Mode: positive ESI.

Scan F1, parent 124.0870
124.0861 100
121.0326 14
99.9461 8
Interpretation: Ion formula probably C6H10N3+. A better scan would help confirm this. Eluted at 298 s.

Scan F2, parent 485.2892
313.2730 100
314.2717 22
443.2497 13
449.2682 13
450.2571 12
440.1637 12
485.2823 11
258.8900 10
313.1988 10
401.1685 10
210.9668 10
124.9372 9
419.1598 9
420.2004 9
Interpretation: A weak lead: LPG 16:0, C22H45O9P, [M+H]+. A better scan would help confirm this. Eluted at 299 s.
Peak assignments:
- 313.2730 C19H37O3+
- 485.2823 C22H46O9P+ precursor

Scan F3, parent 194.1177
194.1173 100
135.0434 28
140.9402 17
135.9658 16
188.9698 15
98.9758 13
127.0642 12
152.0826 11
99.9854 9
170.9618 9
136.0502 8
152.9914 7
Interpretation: Ion formula probably C11H16NO2+. Eluted at 300 s.

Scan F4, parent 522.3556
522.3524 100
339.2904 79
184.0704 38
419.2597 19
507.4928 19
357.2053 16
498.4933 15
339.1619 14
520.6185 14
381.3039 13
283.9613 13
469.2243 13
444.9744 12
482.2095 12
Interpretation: Ion formula probably C26H53NO7P+. Eluted at 302 s.

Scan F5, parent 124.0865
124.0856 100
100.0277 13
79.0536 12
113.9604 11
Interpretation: Likely formula C6H9N3 ([M+H]+, ion C6H10N3+). Eluted at 302 s.

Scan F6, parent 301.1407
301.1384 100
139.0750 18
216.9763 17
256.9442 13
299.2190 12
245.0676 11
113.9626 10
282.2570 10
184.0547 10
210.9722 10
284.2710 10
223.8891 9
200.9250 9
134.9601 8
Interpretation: Ion formula probably C16H22NaO4+. Eluted at 303 s.

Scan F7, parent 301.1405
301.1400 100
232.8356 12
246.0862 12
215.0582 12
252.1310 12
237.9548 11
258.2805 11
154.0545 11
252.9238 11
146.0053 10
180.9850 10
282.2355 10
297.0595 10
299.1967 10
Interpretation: Ion formula probably C16H22NaO4+. Eluted at 303 s.

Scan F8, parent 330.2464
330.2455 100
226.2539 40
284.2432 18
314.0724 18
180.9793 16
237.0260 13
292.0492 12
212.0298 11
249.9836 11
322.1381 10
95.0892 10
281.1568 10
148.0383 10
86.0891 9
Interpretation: No confident formula. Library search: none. Eluted at 304 s.

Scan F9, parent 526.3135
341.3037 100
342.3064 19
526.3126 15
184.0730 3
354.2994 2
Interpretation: Ion formula probably C24H49NO9P+. A better scan would help confirm this. Eluted at 309 s.
Peak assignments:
- 341.3037 C21H41O3+
- 526.3126 C24H49NO9P+ precursor

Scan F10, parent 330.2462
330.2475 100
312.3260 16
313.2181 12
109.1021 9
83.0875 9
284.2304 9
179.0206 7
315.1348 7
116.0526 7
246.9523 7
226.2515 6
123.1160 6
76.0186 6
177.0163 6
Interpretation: Losses from the precursor: NH3 to 313.2181. Low-mass fragments fit 123.1160 C9H15+. No confident formula. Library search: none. Eluted at 310 s.

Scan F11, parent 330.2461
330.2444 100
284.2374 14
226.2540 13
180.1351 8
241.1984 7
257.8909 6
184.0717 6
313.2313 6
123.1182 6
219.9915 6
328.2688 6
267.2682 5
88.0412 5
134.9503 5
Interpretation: No confident formula. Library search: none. Eluted at 311 s.

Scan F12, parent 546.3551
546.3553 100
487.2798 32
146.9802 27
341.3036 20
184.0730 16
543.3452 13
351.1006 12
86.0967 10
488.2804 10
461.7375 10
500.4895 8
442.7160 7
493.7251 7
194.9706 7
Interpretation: Losses from the precursor: C3H9N to 487.2798. Low-mass fragments fit 86.0967 C5H12N+. No confident formula. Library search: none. Eluted at 315 s.

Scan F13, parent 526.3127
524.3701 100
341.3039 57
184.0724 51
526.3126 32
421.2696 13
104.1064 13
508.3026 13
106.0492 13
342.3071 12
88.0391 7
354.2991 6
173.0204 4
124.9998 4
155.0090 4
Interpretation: The ion is C24H49NO9P+. Eluted at 324 s.
Peak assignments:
- 88.0391 C3H6NO2+
- 104.1064 C5H14NO+
- 106.0492 C3H8NO3+
- 184.0724 C5H15NO4P+
- 341.3039 C21H41O3+
- 354.2991 C21H40NO3+
- 421.2696 C21H42O6P+
- 508.3026 C24H47NO8P+
- 526.3126 C24H49NO9P+ precursor

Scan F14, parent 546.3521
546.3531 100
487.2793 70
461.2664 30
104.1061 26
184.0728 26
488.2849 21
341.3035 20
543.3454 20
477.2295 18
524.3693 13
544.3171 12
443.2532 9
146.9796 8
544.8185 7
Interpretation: A weak lead: LPC 18:0, C26H54NO7P, [M+Na]+. Eluted at 327 s.
Peak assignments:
- 104.1061 C5H14NO+
- 341.3035 C21H41O3+
- 443.2532 C21H41NaO6P+
- 487.2793 C23H45NaO7P+
- 546.3531 C26H54NNaO7P+ precursor

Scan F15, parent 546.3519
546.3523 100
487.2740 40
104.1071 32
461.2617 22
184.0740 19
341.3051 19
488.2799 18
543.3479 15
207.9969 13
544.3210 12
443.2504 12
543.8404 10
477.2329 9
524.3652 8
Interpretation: The ion is C26H54NNaO7P+. Eluted at 328 s.

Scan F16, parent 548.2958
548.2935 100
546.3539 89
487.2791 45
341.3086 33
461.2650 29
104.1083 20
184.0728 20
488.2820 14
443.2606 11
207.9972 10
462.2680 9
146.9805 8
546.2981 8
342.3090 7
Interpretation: The ion is C24H48NNaO9P+. Eluted at 329 s.

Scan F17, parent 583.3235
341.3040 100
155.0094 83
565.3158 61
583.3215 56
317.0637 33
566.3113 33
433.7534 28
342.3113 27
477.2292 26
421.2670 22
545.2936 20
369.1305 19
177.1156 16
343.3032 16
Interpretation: No confident formula. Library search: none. Eluted at 330 s.

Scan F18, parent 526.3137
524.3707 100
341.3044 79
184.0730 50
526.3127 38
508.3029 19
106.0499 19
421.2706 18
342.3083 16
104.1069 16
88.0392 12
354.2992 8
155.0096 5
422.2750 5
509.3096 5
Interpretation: The ion is C24H49NO9P+. Likely class: Glycerophospholipids. Eluted at 330 s.
Peak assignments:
- 88.0392 C3H6NO2+
- 104.1069 C5H14NO+
- 106.0499 C3H8NO3+
- 155.0096 C3H8O5P+
- 184.0730 C5H15NO4P+
- 341.3044 C21H41O3+
- 354.2992 C21H40NO3+
- 421.2706 C21H42O6P+
- 508.3029 C24H47NO8P+
- 526.3127 C24H49NO9P+ precursor

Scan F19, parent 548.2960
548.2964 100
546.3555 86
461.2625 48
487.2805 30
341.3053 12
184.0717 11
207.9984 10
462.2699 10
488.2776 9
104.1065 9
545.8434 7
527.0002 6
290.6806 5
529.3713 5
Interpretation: Ion formula probably C24H48NNaO9P+. Likely class: Glycerophospholipids. Eluted at 331 s.
Peak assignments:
- 104.1065 C5H14NO+
- 341.3053 C21H41O3+
- 487.2805 C23H45NaO7P+
- 488.2776 C24H43NO7P+
- 548.2964 C24H48NNaO9P+ precursor

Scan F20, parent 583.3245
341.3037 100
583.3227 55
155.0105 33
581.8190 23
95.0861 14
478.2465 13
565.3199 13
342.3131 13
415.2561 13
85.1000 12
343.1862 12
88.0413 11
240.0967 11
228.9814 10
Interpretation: Ion formula probably C27H52O11P+. Eluted at 331 s.
Peak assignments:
- 85.1000 C6H13+
- 95.0861 C7H11+
- 155.0105 C3H8O5P+
- 341.3037 C21H41O3+
- 343.1862 C14H32O7P+
- 478.2465 C26H39O6P+•
- 583.3227 C27H52O11P+ precursor

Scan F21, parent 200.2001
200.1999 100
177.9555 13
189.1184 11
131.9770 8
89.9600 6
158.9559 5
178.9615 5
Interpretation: Ion formula probably C12H26NO+. Eluted at 331 s.

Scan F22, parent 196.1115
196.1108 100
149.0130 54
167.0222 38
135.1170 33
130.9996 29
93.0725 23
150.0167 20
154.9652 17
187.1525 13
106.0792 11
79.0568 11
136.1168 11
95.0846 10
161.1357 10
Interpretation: Low-mass fragments fit 135.1170 C10H15+. No confident formula. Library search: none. Eluted at 332 s.

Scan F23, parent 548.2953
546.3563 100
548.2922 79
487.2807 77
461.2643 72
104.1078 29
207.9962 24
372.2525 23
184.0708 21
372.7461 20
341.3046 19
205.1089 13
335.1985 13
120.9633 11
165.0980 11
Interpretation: Ion formula probably C24H48NNaO9P+. Eluted at 332 s.
Peak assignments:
- 205.1089 C12H15NO2+•
- 207.9962 C3H8NNaO6P+
- 341.3046 C21H41O3+
- 372.2525 C23H34NO3+
- 487.2807 C23H45NaO7P+
- 548.2922 C24H48NNaO9P+ precursor

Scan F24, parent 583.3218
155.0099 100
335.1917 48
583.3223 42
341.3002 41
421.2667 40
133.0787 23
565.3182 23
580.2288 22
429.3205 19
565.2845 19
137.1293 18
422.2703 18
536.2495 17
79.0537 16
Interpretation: Ion formula probably C27H52O11P+. A better scan would help confirm this. Eluted at 332 s.

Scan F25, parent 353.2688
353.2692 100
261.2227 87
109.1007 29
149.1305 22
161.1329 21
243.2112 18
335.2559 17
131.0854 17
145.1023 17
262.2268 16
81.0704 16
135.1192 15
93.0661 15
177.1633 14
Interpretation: The ion is C21H37O4+. Eluted at 333 s.

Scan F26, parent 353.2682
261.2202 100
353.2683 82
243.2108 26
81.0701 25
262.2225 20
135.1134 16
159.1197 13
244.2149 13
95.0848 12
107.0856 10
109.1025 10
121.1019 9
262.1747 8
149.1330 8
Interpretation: The ion is C21H37O4+. A better scan would help confirm this. Eluted at 334 s.
Peak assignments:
- 81.0701 C6H9+
- 95.0848 C7H11+
- 107.0856 C8H11+
- 243.2108 C18H27+
- 261.2202 C18H29O+
- 353.2683 C21H37O4+ precursor

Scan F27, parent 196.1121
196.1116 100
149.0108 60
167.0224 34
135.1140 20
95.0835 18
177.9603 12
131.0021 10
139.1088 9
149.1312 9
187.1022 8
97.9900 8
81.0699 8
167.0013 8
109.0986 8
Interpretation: No confident formula. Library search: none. Eluted at 335 s.

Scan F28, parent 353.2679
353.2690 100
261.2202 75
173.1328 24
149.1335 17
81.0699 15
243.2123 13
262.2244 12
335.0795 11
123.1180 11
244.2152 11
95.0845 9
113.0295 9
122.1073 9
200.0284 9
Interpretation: The ion is C21H37O4+. Eluted at 335 s.

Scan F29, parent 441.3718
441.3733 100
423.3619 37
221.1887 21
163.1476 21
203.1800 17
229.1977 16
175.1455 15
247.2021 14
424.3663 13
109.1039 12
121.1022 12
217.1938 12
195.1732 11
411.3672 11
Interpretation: The ion is C30H49O2+. Eluted at 336 s.

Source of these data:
Organism: Mus musculus
MS platform: Bruker impact HD (Q-TOF)
Preparation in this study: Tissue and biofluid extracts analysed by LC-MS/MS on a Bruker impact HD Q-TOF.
Time: embryonic day 17.5
Title: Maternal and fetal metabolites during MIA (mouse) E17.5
